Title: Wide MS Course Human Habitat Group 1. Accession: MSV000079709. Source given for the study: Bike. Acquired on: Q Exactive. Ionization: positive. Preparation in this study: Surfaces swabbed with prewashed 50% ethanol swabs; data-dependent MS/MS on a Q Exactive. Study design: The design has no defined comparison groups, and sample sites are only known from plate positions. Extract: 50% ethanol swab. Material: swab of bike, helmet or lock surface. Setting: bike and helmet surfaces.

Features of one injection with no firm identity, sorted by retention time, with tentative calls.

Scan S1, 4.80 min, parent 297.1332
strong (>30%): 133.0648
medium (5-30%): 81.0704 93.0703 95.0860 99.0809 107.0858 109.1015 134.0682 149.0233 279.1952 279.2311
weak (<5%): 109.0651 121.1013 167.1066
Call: Ion C15H21O6+, likely [M+H]+ of C15H20O6; structure open.
Peak formulas, by exact mass: 81.0704 C6H9+; 93.0703 C7H9+; 95.0860 C7H11+; 99.0809 C6H11O+; 107.0858 C8H11+; 109.0651 C7H9O+; 109.1015 C8H13+; 133.0648 C9H9O+; 149.0233 C8H5O3+; 167.1066 C10H15O2+

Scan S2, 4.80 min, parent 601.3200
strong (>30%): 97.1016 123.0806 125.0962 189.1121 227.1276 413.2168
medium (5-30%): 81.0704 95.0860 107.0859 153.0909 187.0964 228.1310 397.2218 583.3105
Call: Neutral losses: H2O to 583.3105. Tentative formulas, best first: C30H49O12+ (score 0.82, explains 90%). The first would be C30H48O12 as [M+H]+. Assuming C30H49O12+: assigned ions: 583.3105 C30H47O11+, 413.2168 C21H33O8+, 397.2218 C21H33O7+, 227.1276 C12H19O4+, 189.1121 C9H17O4+, 187.0964 C9H15O4+, 153.0909 C9H13O2+, 107.0859 C8H11+, 97.1016 C7H13+, 95.0860 C7H11+, 81.0704 C6H9+. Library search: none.

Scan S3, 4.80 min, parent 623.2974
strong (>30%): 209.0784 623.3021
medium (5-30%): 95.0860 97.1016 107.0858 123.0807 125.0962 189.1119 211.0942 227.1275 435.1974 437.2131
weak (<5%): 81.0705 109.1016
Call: Small ions: 109.1016 C8H13+, 107.0858 C8H11+, 97.1016 C7H13+, 95.0860 C7H11+, 81.0705 C6H9+. Tentative formulas, best first: C37H44NaO7+ (score 0.12, explains 93%). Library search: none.

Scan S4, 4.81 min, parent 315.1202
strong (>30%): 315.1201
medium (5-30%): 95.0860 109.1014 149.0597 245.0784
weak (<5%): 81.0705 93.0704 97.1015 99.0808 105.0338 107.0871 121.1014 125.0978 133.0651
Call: Best ion formula, uncertain: C16H20NaO5+.
Peak formulas, by exact mass: 81.0705 C6H9+; 93.0704 C7H9+; 95.0860 C7H11+; 97.1015 C7H13+; 99.0808 C6H11O+; 105.0338 C7H5O+; 109.1014 C8H13+; 133.0651 C9H9O+; 149.0597 C9H9O2+; 245.0784 C12H14NaO4+; 315.1201 C16H20NaO5+ precursor

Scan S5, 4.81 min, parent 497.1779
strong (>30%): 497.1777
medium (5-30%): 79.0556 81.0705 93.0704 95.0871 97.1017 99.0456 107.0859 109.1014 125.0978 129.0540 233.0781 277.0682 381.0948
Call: Ion C25H30NaO9+, likely [M+Na]+ of C25H30O9; structure open. Likely class: Benzene and substituted derivatives. This ion alone may not settle the call.
Peak formulas, by exact mass: 81.0705 C6H9+; 93.0704 C7H9+; 97.1017 C7H13+; 107.0859 C8H11+; 109.1014 C8H13+; 129.0540 C6H9O3+; 233.0781 C11H14NaO4+; 277.0682 C12H14NaO6+; 381.0948 C19H18NaO7+; 497.1777 C25H30NaO9+ precursor

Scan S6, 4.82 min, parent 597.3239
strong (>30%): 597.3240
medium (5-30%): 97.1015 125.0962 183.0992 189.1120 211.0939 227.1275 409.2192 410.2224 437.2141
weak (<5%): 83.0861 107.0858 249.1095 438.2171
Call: Best ion formula, uncertain: C29H50NaO11+.
Peak formulas, by exact mass: 83.0861 C6H11+; 97.1015 C7H13+; 107.0858 C8H11+; 183.0992 C8H16NaO3+; 189.1120 C9H17O4+; 211.0939 C9H16NaO4+; 227.1275 C12H19O4+; 249.1095 C12H18NaO4+; 409.2192 C20H34NaO7+; 437.2141 C21H34NaO8+; 597.3240 C29H50NaO11+ precursor

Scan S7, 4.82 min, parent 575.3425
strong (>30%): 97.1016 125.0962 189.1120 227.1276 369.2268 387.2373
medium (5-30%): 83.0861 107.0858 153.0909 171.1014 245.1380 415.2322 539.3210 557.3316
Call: Best ion formula, uncertain: C29H51O11+.
Peak formulas, by exact mass: 83.0861 C6H11+; 97.1016 C7H13+; 107.0858 C8H11+; 153.0909 C9H13O2+; 171.1014 C9H15O3+; 189.1120 C9H17O4+; 227.1276 C12H19O4+; 245.1380 C12H21O5+; 369.2268 C20H33O6+; 387.2373 C20H35O7+; 415.2322 C21H35O8+; 539.3210 C29H47O9+; 557.3316 C29H49O10+

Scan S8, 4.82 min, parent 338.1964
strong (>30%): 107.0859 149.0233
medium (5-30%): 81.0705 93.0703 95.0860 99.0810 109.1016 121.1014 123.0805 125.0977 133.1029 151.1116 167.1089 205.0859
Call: Best ion formula, uncertain: C18H28NO5+. The call may need more than this one scan.
Peak formulas, by exact mass: 81.0705 C6H9+; 93.0703 C7H9+; 95.0860 C7H11+; 99.0810 C6H11O+; 107.0859 C8H11+; 109.1016 C8H13+; 149.0233 C8H5O3+; 151.1116 C10H15O+; 205.0859 C12H13O3+

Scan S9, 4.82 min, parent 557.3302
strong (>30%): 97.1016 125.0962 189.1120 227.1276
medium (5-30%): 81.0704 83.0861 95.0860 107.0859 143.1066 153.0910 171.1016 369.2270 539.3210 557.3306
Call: Best ion formula, uncertain: C29H49O10+. This ion alone may not settle the call.
Peak formulas, by exact mass: 81.0704 C6H9+; 83.0861 C6H11+; 95.0860 C7H11+; 97.1016 C7H13+; 107.0859 C8H11+; 143.1066 C8H15O2+; 153.0910 C9H13O2+; 171.1016 C9H15O3+; 189.1120 C9H17O4+; 227.1276 C12H19O4+; 369.2270 C20H33O6+; 539.3210 C29H47O9+; 557.3306 C29H49O10+ precursor

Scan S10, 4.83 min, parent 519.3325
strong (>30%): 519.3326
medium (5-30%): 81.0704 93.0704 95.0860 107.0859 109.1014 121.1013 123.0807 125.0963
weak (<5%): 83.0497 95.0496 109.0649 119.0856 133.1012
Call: Best ion formula, uncertain: C30H47O7+. A better scan would help confirm this.
Ranked candidates for C30H46O7 [M+H]+: Cucurbitacin F, CC(C)(O)C=CC(=O)C(C)(O)C1C(O)CC2(C)C3CC=C4C(CC(O)C(O)C4(C)C)C3(C)C(=O)CC12C 0.22; Saponaceolide A, C=C1CCC(CCC2CCC3(OC2)OC2(O)CCC3(C)OC2(C)C)C(C)(C)C1CC=C1C(=O)OCC1O 0.04; not listed 0.74
Peak formulas, by exact mass: 81.0704 C6H9+; 83.0497 C5H7O+; 93.0704 C7H9+; 95.0496 C6H7O+; 95.0860 C7H11+; 107.0859 C8H11+; 109.0649 C7H9O+; 109.1014 C8H13+; 119.0856 C9H11+; 133.1012 C10H13+; 519.3326 C30H47O7+ precursor

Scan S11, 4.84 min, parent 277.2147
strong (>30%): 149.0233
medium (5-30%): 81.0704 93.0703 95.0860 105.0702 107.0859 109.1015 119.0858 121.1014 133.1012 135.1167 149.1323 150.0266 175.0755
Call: Ion formula C18H29O2+; adduct and structure open. Some main peaks are unassigned, so the spectrum may be mixed.

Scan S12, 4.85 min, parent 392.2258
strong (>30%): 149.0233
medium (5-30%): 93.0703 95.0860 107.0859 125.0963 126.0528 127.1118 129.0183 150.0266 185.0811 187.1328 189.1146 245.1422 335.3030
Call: Small ions: 127.1118 C8H15O+, 107.0859 C8H11+, 95.0860 C7H11+, 93.0703 C7H9+. No confident formula. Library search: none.

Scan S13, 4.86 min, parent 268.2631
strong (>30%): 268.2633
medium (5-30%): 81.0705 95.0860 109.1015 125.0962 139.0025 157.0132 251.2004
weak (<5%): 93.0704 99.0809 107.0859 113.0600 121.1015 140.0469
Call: Small ions: 109.1015 C8H13+, 99.0809 C6H11O+, 95.0860 C7H11+, 81.0705 C6H9+. No confident formula. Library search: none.

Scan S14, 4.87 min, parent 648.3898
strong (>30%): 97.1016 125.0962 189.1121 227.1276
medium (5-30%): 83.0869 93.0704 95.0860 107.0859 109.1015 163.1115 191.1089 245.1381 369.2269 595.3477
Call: Small ions: 109.1015 C8H13+, 107.0859 C8H11+, 97.1016 C7H13+, 95.0860 C7H11+, 93.0704 C7H9+. No confident formula. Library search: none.

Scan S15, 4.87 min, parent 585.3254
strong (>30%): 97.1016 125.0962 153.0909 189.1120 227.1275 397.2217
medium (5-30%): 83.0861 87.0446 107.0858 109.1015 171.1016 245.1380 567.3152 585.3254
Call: Best ion formula, uncertain: C30H49O11+. This ion alone may not settle the call.
Peak formulas, by exact mass: 83.0861 C6H11+; 87.0446 C4H7O2+; 97.1016 C7H13+; 107.0858 C8H11+; 109.1015 C8H13+; 153.0909 C9H13O2+; 171.1016 C9H15O3+; 189.1120 C9H17O4+; 227.1275 C12H19O4+; 245.1380 C12H21O5+; 397.2217 C21H33O7+; 567.3152 C30H47O10+; 585.3254 C30H49O11+ precursor
